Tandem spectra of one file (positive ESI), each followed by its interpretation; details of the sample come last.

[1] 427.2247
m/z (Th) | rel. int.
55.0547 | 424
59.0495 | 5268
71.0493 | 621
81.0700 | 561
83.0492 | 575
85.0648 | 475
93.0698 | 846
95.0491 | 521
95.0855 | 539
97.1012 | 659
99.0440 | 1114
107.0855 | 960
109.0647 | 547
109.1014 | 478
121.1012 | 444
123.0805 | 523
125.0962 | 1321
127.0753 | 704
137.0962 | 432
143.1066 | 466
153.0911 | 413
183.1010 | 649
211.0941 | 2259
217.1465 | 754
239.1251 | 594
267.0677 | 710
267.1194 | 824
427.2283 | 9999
By mass alone: 121.1012 C9H13+, 109.1014 C8H13+, 107.0855 C8H11+, 97.1012 C7H13+, 95.0855 C7H11+, 93.0698 C7H9+, 81.0700 C6H9+, 59.0495 C3H7O+, 55.0547 C4H7+. Formula: undetermined. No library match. RT = 222 s

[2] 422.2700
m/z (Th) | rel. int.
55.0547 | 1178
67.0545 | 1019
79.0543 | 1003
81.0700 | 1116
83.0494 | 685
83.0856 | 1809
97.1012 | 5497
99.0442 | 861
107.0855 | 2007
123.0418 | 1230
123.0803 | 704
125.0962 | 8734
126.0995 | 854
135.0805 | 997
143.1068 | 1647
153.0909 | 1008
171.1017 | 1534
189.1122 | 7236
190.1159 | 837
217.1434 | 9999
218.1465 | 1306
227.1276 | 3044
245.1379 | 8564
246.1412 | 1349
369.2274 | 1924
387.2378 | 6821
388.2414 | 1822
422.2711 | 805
By mass alone: 107.0855 C8H11+, 97.1012 C7H13+, 83.0856 C6H11+, 81.0700 C6H9+, 79.0543 C6H7+, 67.0545 C5H7+, 55.0547 C4H7+. Formula: undetermined. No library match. RT = 223 s

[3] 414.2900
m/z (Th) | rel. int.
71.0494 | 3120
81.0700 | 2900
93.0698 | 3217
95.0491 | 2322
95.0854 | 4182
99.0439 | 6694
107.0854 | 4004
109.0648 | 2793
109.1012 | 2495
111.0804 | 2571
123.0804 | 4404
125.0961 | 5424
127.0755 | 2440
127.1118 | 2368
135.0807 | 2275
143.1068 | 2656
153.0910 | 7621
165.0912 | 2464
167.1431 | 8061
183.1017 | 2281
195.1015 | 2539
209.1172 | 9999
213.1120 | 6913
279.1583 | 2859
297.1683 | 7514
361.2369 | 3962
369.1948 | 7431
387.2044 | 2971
By mass alone: 109.1012 C8H13+, 107.0854 C8H11+, 95.0854 C7H11+, 93.0698 C7H9+, 81.0700 C6H9+. Formula: undetermined. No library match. RT = 223 s

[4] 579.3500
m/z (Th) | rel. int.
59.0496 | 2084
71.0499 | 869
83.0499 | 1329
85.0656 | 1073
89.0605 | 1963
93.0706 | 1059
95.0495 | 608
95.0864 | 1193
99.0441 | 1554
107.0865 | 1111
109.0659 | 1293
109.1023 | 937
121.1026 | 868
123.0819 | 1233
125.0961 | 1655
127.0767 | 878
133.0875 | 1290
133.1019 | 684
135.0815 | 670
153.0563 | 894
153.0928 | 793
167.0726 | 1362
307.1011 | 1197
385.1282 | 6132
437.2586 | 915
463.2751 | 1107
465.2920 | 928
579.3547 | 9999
By mass alone: 135.0815 C9H11O+, 133.1019 C10H13+, 109.1023 C8H13+, 109.0659 C7H9O+, 107.0865 C8H11+, 95.0864 C7H11+, 93.0706 C7H9+, 89.0605 C4H9O2+, 85.0656 C5H9O+, 83.0499 C5H7O+, 71.0499 C4H7O+, 59.0496 C3H7O+. Commonly read as 89.0605 (polyethylene glycol unit), though other structures fit. Formula: undetermined. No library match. RT = 223 s

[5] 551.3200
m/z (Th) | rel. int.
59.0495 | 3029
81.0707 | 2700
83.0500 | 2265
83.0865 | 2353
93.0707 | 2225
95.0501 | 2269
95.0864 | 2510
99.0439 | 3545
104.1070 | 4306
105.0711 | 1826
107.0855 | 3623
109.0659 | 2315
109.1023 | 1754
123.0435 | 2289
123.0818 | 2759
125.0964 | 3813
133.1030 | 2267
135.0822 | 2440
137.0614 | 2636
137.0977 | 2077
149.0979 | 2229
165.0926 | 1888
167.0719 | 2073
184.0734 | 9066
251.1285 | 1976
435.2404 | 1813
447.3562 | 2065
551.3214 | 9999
By mass alone: 109.1023 C8H13+, 109.0659 C7H9O+, 107.0855 C8H11+, 105.0711 C8H9+, 104.1070 C5H14NO+, 95.0864 C7H11+, 95.0501 C6H7O+, 93.0707 C7H9+, 83.0865 C6H11+, 83.0500 C5H7O+, 81.0707 C6H9+, 59.0495 C3H7O+. Commonly read as 104.1070 (choline), though other structures fit. Formula: undetermined. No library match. RT = 224 s

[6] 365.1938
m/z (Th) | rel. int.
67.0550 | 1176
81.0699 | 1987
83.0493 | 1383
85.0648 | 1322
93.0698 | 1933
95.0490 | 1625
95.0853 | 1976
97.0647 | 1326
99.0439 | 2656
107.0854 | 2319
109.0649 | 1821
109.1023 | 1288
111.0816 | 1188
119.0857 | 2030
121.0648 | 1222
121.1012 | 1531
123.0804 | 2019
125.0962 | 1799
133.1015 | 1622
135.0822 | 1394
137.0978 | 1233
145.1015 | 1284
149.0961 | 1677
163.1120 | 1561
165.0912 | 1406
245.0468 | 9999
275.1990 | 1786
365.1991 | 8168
Tentative composition C20H29O6+. A better scan would help confirm this. Confidence 0.59. RT = 224 s.
Assigned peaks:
- m/z 365.1991 precursor
- m/z 275.1990 C18H27O2+ (loss of C2H2O4)
- m/z 165.0912 C10H13O2+
- m/z 163.1120 C11H15O+
- m/z 149.0961 C10H13O+
- m/z 145.1015 C11H13+
- m/z 133.1015 C10H13+
- m/z 121.1012 C9H13+
- m/z 121.0648 C8H9O+
- m/z 119.0857 C9H11+
- m/z 111.0816 C7H11O+
- m/z 109.1023 C8H13+
- m/z 109.0649 C7H9O+
- m/z 107.0854 C8H11+
- m/z 99.0439 C5H7O2+
- m/z 97.0647 C6H9O+
- m/z 95.0853 C7H11+
- m/z 95.0490 C6H7O+
- m/z 93.0698 C7H9+
- m/z 85.0648 C5H9O+
- m/z 83.0493 C5H7O+
- m/z 81.0699 C6H9+
- m/z 67.0550 C5H7+

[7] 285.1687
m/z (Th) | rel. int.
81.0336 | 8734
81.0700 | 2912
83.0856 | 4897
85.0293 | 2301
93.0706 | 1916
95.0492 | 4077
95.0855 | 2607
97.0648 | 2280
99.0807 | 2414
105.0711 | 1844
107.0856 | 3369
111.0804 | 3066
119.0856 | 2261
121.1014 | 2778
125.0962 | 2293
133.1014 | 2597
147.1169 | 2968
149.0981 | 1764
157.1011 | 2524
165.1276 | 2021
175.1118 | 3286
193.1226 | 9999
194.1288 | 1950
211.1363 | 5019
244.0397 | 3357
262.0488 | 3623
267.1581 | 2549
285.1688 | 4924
Likely formula C15H24O5 ([M+H]+, ion C15H25O5+). Confidence 0.70. RT = 225 s.
Assigned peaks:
- m/z 285.1688 precursor
- m/z 267.1581 C15H23O4+ (loss of H2O)
- m/z 193.1226 C12H17O2+ (loss of C3H8O3)
- m/z 175.1118 C12H15O+ (loss of C3H10O4)
- m/z 165.1276 C11H17O+ (loss of C4H8O4)
- m/z 157.1011 C12H13+ (loss of C3H12O5)
- m/z 147.1169 C11H15+ (loss of C4H10O5)
- m/z 133.1014 C10H13+ (loss of C5H12O5)
- m/z 121.1014 C9H13+ (loss of C6H12O5)
- m/z 119.0856 C9H11+ (loss of C6H14O5)
- m/z 111.0804 C7H11O+ (loss of C8H14O4)
- m/z 107.0856 C8H11+ (loss of C7H14O5)
- m/z 105.0711 C8H9+ (loss of C7H16O5)
- m/z 99.0807 C6H11O+ (loss of C9H14O4)
- m/z 97.0648 C6H9O+ (loss of C9H16O4)
- m/z 95.0855 C7H11+ (loss of C8H14O5)
- m/z 95.0492 C6H7O+ (loss of C9H18O4)
- m/z 93.0706 C7H9+ (loss of C8H16O5)
- m/z 85.0293 C4H5O2+
- m/z 83.0856 C6H11+
- m/z 81.0700 C6H9+
- m/z 81.0336 C5H5O+
Ranked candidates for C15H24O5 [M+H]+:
- O=C(CCCCCCCc1ccco1)OCC(O)CO (in silico) 0.11
- CCC=CCC1C(=O)CCC1CC(=O)OCC(O)CO 0.10
- not listed 0.79

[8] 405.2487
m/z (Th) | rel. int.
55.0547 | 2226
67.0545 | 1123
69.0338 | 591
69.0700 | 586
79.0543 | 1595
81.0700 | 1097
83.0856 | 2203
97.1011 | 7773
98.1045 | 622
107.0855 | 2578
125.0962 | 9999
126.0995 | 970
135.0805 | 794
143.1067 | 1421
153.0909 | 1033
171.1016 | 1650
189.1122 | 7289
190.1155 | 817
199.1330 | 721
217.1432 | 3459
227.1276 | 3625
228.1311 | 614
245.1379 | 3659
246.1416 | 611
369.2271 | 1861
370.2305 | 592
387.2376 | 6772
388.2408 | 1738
Tentative composition C20H37O8+. RT = 225 s.
Assigned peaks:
- m/z 387.2376 C20H35O7+ (loss of H2O)
- m/z 369.2271 C20H33O6+ (loss of 2 H2O)
- m/z 245.1379 C12H21O5+ (loss of C8H16O3)
- m/z 227.1276 C12H19O4+ (loss of C8H18O4)
- m/z 217.1432 C11H21O4+ (loss of C9H16O4)
- m/z 199.1330 C11H19O3+
- m/z 189.1122 C9H17O4+
- m/z 171.1016 C9H15O3+
- m/z 153.0909 C9H13O2+
- m/z 143.1067 C8H15O2+
- m/z 135.0805 C9H11O+
- m/z 107.0855 C8H11+
- m/z 97.1011 C7H13+
- m/z 83.0856 C6H11+
- m/z 81.0700 C6H9+
- m/z 79.0543 C6H7+
- m/z 69.0700 C5H9+
- m/z 69.0338 C4H5O+
- m/z 67.0545 C5H7+
- m/z 55.0547 C4H7+

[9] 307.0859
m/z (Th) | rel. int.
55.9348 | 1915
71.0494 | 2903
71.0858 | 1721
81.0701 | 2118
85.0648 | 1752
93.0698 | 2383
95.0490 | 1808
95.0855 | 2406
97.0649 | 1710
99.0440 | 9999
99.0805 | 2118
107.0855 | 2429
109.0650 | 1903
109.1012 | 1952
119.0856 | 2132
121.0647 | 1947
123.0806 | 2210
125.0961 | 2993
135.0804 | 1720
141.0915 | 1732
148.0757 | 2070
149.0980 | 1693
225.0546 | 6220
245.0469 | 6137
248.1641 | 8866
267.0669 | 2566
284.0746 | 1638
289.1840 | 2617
Tentative composition C13H15N4O3S+. Another ion of the same compound would help confirm this. Confidence 0.69. RT = 226 s.
Assigned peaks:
- m/z 148.0757 C9H10NO+ (loss of C4H5N3O2S)
- m/z 135.0804 C9H11O+ (loss of C4H4N4O2S)
- m/z 121.0647 C8H9O+ (loss of C5H6N4O2S)
- m/z 119.0856 C9H11+ (loss of C4H4N4O3S)
- m/z 109.0650 C7H9O+ (loss of C6H6N4O2S)
- m/z 107.0855 C8H11+
- m/z 99.0805 C6H11O+
- m/z 99.0440 C5H7O2+
- m/z 97.0649 C6H9O+
- m/z 95.0855 C7H11+
- m/z 95.0490 C6H7O+
- m/z 93.0698 C7H9+
- m/z 85.0648 C5H9O+
- m/z 81.0701 C6H9+
- m/z 71.0858 C5H11+
- m/z 71.0494 C4H7O+

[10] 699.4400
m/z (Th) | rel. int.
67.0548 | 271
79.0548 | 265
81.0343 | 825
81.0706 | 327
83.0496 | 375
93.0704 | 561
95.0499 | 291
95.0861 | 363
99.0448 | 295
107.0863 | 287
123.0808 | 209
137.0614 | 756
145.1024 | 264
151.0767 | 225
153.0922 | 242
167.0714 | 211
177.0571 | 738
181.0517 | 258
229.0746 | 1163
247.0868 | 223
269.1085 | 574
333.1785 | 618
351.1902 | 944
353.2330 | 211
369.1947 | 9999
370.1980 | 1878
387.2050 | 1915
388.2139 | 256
By mass alone: 93.0704 C7H9+, 81.0343 C5H5O+. Formula: undetermined. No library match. RT = 226 s

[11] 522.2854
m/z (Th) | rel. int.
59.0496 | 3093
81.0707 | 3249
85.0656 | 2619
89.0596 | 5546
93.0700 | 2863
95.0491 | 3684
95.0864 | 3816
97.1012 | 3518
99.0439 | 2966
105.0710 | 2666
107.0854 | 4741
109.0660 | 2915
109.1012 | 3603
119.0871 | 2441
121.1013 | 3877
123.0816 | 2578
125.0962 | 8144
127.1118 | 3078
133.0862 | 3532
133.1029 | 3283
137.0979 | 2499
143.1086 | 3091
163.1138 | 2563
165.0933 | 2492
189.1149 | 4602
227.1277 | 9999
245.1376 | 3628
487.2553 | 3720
By mass alone: 121.1013 C9H13+, 109.1012 C8H13+, 109.0660 C7H9O+, 107.0854 C8H11+, 105.0710 C8H9+, 97.1012 C7H13+, 95.0864 C7H11+, 93.0700 C7H9+, 89.0596 C4H9O2+, 85.0656 C5H9O+, 81.0707 C6H9+, 59.0496 C3H7O+. Commonly read as 89.0596 (polyethylene glycol unit), though other structures fit. Formula: undetermined. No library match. RT = 227 s

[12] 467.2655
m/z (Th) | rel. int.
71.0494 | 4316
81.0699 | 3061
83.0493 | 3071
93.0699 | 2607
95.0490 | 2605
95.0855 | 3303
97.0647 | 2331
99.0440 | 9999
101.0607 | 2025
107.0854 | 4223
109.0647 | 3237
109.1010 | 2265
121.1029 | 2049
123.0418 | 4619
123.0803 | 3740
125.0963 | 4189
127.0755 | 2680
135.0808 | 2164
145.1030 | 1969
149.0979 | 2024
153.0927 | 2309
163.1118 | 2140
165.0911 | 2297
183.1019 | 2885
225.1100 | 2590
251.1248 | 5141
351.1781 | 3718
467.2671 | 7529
By mass alone: 109.1010 C8H13+, 107.0854 C8H11+, 101.0607 C5H9O2+, 95.0855 C7H11+, 93.0699 C7H9+, 81.0699 C6H9+. Formula: undetermined. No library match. RT = 227 s

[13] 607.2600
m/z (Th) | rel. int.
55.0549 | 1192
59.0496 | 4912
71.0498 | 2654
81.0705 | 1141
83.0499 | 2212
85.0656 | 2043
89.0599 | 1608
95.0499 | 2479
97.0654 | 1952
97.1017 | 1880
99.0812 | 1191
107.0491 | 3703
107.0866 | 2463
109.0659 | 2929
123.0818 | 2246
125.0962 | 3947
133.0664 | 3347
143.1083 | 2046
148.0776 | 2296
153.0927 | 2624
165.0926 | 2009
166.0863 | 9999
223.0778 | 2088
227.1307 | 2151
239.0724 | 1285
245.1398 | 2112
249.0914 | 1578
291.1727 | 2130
By mass alone: 109.0659 C7H9O+, 107.0866 C8H11+, 99.0812 C6H11O+, 97.1017 C7H13+, 95.0499 C6H7O+, 89.0599 C4H9O2+, 85.0656 C5H9O+, 83.0499 C5H7O+, 81.0705 C6H9+, 71.0498 C4H7O+, 59.0496 C3H7O+, 55.0549 C4H7+. Commonly read as 89.0599 (polyethylene glycol unit), though other structures fit. Formula: undetermined. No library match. RT = 227 s

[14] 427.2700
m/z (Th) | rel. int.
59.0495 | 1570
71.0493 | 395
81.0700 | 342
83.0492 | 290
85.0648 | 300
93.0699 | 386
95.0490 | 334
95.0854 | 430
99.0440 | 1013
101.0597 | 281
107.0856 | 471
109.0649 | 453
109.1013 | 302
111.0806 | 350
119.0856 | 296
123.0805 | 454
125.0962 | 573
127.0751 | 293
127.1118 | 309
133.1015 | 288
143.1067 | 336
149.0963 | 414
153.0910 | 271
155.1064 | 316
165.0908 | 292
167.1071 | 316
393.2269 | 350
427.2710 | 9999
By mass alone: 133.1015 C10H13+, 119.0856 C9H11+, 109.1013 C8H13+, 107.0856 C8H11+, 95.0854 C7H11+, 93.0699 C7H9+, 81.0700 C6H9+, 59.0495 C3H7O+. Formula candidates: C23H39O7+ (score 0.46, explains 100%). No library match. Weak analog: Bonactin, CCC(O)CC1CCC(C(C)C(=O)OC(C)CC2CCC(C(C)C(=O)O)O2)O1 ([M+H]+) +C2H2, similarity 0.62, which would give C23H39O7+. RT = 228 s

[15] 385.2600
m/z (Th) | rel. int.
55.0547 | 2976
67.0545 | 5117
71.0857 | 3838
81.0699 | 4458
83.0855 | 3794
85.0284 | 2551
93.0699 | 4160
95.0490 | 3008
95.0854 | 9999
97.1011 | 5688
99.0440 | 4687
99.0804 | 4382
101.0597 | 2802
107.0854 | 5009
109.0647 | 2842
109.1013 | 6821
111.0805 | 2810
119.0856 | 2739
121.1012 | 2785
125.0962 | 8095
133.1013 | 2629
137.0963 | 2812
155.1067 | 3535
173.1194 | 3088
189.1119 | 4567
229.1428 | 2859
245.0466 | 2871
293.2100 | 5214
Tentative composition C21H37O6+. Another ion of the same compound would help confirm this. Confidence 0.54. RT = 228 s.
Assigned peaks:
- m/z 293.2100 C18H29O3+ (loss of C3H8O3)
- m/z 229.1428 C12H21O4+ (loss of C9H16O2)
- m/z 189.1119 C9H17O4+ (loss of C12H20O2)
- m/z 155.1067 C9H15O2+
- m/z 137.0963 C9H13O+
- m/z 133.1013 C10H13+
- m/z 121.1012 C9H13+
- m/z 119.0856 C9H11+
- m/z 111.0805 C7H11O+
- m/z 109.1013 C8H13+
- m/z 109.0647 C7H9O+
- m/z 107.0854 C8H11+
- m/z 101.0597 C5H9O2+
- m/z 99.0804 C6H11O+
- m/z 99.0440 C5H7O2+
- m/z 97.1011 C7H13+
- m/z 95.0854 C7H11+
- m/z 95.0490 C6H7O+
- m/z 93.0699 C7H9+
- m/z 85.0284 C4H5O2+
- m/z 83.0855 C6H11+
- m/z 81.0699 C6H9+
- m/z 71.0857 C5H11+
- m/z 67.0545 C5H7+
- m/z 55.0547 C4H7+

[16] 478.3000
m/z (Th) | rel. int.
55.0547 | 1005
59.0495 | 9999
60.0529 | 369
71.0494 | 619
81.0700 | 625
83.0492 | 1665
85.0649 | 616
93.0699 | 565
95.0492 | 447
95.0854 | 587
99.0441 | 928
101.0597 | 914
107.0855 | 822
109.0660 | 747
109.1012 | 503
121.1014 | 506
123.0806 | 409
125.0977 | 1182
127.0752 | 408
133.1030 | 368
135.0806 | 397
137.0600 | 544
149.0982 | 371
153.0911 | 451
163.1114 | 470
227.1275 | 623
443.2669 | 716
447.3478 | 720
Likely formula C23H40O9 ([M+NH4]+, ion C23H44NO9+). Confidence 0.86. RT = 229 s.
Assigned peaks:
- m/z 443.2669 C23H39O8+ (loss of H2O + NH3)
- m/z 227.1275 C12H19O4+
- m/z 163.1114 C11H15O+
- m/z 153.0911 C9H13O2+
- m/z 137.0600 C8H9O2+
- m/z 127.0752 C7H11O2+
- m/z 121.1014 C9H13+
- m/z 109.1012 C8H13+
- m/z 109.0660 C7H9O+
- m/z 107.0855 C8H11+
- m/z 101.0597 C5H9O2+
- m/z 99.0441 C5H7O2+
- m/z 95.0854 C7H11+
- m/z 95.0492 C6H7O+
- m/z 93.0699 C7H9+
- m/z 85.0649 C5H9O+
- m/z 83.0492 C5H7O+
- m/z 81.0700 C6H9+
- m/z 71.0494 C4H7O+
- m/z 59.0495 C3H7O+
- m/z 55.0547 C4H7+

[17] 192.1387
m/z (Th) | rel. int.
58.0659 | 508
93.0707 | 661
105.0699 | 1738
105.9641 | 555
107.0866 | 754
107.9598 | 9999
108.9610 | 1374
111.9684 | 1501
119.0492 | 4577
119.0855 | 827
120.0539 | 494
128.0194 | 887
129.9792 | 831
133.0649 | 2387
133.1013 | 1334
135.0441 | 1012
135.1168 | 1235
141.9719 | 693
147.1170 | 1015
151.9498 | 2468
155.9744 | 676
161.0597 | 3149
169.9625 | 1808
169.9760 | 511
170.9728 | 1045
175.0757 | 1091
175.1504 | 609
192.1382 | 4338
Tentative composition C12H18NO+. Some main peaks are unassigned, so the spectrum may be mixed. RT = 229 s

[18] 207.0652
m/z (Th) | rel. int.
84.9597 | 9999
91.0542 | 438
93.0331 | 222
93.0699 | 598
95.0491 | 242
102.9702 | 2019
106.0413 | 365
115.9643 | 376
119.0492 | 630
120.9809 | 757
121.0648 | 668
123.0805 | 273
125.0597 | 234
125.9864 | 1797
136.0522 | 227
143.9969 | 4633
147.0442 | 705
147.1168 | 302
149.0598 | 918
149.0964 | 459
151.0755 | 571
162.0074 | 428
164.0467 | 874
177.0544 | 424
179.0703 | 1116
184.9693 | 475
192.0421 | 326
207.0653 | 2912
Tentative composition C11H11O4+. Some main peaks are unassigned, so the spectrum may be mixed. RT = 230 s

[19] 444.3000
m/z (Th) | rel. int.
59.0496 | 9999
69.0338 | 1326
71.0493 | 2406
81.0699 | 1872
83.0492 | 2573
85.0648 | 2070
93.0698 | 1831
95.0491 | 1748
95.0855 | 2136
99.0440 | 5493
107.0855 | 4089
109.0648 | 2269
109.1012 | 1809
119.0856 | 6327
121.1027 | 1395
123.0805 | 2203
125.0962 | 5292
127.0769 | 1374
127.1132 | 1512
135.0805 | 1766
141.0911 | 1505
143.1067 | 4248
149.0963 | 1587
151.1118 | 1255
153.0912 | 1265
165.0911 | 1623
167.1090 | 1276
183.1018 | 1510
By mass alone: 119.0856 C9H11+, 109.1012 C8H13+, 107.0855 C8H11+, 95.0855 C7H11+, 93.0698 C7H9+, 81.0699 C6H9+, 59.0496 C3H7O+. Formula: undetermined. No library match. RT = 230 s

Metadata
Organism: Homo sapiens
Mass spectrometer: Q Exactive
Preparation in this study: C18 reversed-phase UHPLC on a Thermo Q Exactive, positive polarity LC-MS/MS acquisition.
Material: feces
Method: C18 RP-UHPLC, positive mode, Q Exactive
Study: ONR HumanStudy
